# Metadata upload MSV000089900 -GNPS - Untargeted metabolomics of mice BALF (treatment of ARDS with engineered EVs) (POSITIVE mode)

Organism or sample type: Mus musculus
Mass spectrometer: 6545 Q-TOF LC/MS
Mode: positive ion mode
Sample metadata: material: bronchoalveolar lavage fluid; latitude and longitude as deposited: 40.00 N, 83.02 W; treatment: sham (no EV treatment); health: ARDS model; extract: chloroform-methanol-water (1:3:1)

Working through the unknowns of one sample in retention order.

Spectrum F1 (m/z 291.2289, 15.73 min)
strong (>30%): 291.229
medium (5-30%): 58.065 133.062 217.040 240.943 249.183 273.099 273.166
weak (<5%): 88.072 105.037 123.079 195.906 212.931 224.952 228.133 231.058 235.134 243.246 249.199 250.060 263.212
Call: The ion is C17H32NaO2+. Another ion of the same compound would help confirm this.

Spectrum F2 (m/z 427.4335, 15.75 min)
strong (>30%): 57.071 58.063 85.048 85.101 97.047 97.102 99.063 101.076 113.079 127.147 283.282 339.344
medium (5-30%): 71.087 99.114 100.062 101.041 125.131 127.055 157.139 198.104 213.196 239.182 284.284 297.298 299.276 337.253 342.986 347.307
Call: Not annotated.

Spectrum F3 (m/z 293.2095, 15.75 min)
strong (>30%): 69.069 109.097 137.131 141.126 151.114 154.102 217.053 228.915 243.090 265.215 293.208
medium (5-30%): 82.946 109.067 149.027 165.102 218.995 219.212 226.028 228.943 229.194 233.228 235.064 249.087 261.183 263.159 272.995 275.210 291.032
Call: Mass differences fit CO to 265.215, CH4O to 261.183, CH2O2 + H2O to 229.194.

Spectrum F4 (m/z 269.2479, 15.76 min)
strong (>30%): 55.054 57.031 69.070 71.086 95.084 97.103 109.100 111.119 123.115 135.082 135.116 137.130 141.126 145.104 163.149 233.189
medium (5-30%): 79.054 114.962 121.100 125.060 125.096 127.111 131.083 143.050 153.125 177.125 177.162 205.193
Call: Ion formula probably C17H33O2+. Confidence 0.86.
Peak formulas, by exact mass: 55.054 C4H7+ | 69.070 C5H9+ | 71.086 C5H11+ | 79.054 C6H7+ | 95.084 C7H11+ | 109.100 C8H13+ | 121.100 C9H13+ | 123.115 C9H15+ | 125.096 C8H13O+ | 127.111 C8H15O+ | 135.116 C10H15+ | 137.130 C10H17+ | 141.126 C9H17O+ | 153.125 C10H17O+ | 205.193 C15H25+ (loss of C2H8O2)

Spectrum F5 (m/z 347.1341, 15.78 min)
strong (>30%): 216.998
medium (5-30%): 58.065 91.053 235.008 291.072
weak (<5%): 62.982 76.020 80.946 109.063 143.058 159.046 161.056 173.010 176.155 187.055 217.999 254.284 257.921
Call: Mass differences fit C4H8 to 291.072.

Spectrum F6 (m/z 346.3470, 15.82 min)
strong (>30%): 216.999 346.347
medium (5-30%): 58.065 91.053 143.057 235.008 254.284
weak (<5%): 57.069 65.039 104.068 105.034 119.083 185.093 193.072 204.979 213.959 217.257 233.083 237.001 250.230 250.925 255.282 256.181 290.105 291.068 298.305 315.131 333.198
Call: The ion is C24H44N+.

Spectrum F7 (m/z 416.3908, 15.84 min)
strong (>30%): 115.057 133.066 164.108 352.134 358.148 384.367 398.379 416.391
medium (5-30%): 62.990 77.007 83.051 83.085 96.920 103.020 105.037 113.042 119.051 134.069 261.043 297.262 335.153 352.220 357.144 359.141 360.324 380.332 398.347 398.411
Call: Mass differences fit H2O to 398.379, CH4O to 384.367.

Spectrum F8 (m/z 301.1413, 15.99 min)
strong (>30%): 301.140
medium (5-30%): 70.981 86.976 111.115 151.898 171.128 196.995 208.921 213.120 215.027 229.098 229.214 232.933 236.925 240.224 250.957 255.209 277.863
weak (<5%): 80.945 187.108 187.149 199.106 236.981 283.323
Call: Ion formula probably C16H22NaO4+. This scan alone may not settle the call. Some main peaks are unassigned, so the spectrum may be mixed.

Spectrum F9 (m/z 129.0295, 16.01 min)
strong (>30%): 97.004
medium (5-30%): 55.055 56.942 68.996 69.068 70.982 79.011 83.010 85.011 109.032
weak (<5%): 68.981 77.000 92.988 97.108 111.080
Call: Reads as inorganic or metal-containing ion. This scan alone may not settle the call. Confidence 0.58.

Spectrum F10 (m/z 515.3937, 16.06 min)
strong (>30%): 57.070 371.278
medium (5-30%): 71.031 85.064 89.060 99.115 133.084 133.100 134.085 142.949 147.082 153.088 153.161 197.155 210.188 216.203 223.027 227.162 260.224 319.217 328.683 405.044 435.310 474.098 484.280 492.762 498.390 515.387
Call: Ion formula probably C29H55O7+. Confidence 0.57.
Peak formulas, by exact mass: 57.070 C4H9+ | 85.064 C5H9O+ | 99.115 C7H15+ | 133.100 C10H13+ | 147.082 C10H11O+ | 197.155 C12H21O2+ | 227.162 C13H23O3+ | 371.278 C21H39O5+ | 435.310 C26H43O5+ (loss of C3H12O2) | 515.387 precursor
Candidates for C29H54O7 [M+H]+, with the chance of each: 0.21 CCCCCCCC(=O)OCC(CO)(COC(=O)CCCCCCC)COC(=O)CCCCCCC | 0.16 CCCCC(CC)C(=O)OCC(CO)(COC(=O)C(CC)CCCC)COC(=O)C(CC)CCCC | 0.63 other

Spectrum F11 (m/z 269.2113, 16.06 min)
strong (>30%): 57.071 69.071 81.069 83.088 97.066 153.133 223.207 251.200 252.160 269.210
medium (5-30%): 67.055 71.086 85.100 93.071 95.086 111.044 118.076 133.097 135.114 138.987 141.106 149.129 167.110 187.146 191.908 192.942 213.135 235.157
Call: The ion is C16H29O3+. Confidence 0.91.
Peak formulas, by exact mass: 57.071 C4H9+ | 67.055 C5H7+ | 69.071 C5H9+ | 71.086 C5H11+ | 81.069 C6H9+ | 85.100 C6H13+ | 93.071 C7H9+ | 95.086 C7H11+ | 97.066 C6H9O+ | 111.044 C6H7O2+ | 187.146 C14H19+ (loss of C2H10O3) | 223.207 C15H27O+ (loss of CH2O2) | 251.200 C16H27O2+ (loss of H2O) | 269.210 precursor

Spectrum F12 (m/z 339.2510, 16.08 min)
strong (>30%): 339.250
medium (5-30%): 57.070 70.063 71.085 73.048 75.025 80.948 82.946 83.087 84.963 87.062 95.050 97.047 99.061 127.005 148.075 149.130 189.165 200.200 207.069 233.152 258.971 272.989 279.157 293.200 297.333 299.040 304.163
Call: Not annotated.

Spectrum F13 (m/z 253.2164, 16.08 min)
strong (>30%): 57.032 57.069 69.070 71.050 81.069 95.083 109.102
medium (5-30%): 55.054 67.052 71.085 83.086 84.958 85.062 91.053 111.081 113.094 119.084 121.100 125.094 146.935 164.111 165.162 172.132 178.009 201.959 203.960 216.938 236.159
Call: Ion formula probably C16H29O2+. Confidence 0.83.
Peak formulas, by exact mass: 55.054 C4H7+ | 57.032 C3H5O+ | 57.069 C4H9+ | 69.070 C5H9+ | 71.050 C4H7O+ | 71.085 C5H11+ | 81.069 C6H9+ | 83.086 C6H11+ | 91.053 C7H7+ | 109.102 C8H13+ | 111.081 C7H11O+ | 113.094 C7H13O+ | 119.084 C9H11+ | 121.100 C9H13+ | 165.162 C12H21+ (loss of C4H8O2)

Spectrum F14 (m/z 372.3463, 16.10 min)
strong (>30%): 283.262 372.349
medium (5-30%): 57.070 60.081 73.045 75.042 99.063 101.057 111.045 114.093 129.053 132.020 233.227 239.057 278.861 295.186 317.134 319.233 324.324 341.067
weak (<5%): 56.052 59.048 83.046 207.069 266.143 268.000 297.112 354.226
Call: Ion formula probably C22H46NO3+. Confidence 0.82.
Peak formulas, by exact mass: 57.070 C4H9+ | 60.081 C3H10N+ | 75.042 C3H7O2+ | 111.045 C6H7O2+ | 129.053 C6H9O3+ | 283.262 C18H35O2+ (loss of C4H11NO) | 324.324 C21H42NO+ (loss of CH4O2) | 372.349 precursor

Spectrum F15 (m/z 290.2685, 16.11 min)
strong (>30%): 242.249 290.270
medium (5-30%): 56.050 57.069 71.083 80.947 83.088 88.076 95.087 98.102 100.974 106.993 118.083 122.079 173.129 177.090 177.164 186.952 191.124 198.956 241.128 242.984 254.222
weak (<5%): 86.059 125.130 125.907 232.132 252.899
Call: Ion formula probably C16H36NO3+. Confidence 0.59.
Peak formulas, by exact mass: 56.050 C3H6N+ | 57.069 C4H9+ | 86.059 C4H8NO+ | 88.076 C4H10NO+ | 95.087 C7H11+ | 177.164 C13H21+ | 242.249 C15H32NO+ (loss of CH4O2) | 290.270 precursor

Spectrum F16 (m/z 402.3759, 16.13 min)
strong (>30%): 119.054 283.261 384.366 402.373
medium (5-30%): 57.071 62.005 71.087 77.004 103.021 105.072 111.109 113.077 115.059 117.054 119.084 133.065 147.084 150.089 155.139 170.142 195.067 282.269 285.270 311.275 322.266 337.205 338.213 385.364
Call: Mass differences fit H2O to 384.366.

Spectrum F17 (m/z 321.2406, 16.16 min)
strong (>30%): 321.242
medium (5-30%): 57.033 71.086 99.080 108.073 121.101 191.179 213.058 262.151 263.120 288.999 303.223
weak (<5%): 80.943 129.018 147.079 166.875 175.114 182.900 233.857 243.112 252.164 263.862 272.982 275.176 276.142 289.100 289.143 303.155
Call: Unknown.

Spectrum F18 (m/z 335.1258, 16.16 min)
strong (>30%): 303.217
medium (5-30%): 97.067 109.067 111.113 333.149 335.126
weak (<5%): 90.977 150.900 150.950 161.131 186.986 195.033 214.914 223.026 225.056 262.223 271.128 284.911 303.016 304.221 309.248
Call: The ion is C19H20NaO4+. Another ion of the same compound would help confirm this. Some main peaks are unassigned, so the spectrum may be mixed.

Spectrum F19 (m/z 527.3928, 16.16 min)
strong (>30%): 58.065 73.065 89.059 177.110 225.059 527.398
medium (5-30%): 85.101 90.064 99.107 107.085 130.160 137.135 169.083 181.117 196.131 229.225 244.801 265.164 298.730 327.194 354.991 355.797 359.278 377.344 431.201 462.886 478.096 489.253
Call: Not annotated.
